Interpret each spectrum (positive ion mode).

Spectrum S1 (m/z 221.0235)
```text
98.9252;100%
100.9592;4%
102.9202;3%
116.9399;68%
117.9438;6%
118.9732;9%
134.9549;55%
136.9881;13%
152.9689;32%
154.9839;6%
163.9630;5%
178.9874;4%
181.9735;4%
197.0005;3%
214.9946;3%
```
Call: Reads as inorganic or metal-containing ion. tR 0.3 min.

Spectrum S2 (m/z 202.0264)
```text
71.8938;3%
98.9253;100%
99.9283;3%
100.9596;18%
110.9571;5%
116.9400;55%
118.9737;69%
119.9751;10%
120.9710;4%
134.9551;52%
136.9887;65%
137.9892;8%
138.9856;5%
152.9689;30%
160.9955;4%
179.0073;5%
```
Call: Reads as inorganic or metal-containing ion. tR 0.2 min.

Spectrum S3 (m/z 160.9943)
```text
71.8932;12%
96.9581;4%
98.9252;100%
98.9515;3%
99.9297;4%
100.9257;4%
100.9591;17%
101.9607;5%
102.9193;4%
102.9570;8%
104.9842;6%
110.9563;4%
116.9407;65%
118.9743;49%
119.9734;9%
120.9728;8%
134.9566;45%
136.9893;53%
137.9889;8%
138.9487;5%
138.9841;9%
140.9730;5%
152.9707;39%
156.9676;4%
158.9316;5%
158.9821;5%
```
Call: Reads as inorganic or metal-containing ion. tR 0.2 min.

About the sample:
Instrument: impact HD
Preparation in this study: Cultures in diluted BHI, anaerobic, 48 h; extracted with 50% methanol-water; UltiMate 3000 UPLC, Kinetex C18 column (50x2.1 mm, 1.7 um), Maxis Impact Q-TOF, ESI positive mode.
Run type: pooled QC
Study: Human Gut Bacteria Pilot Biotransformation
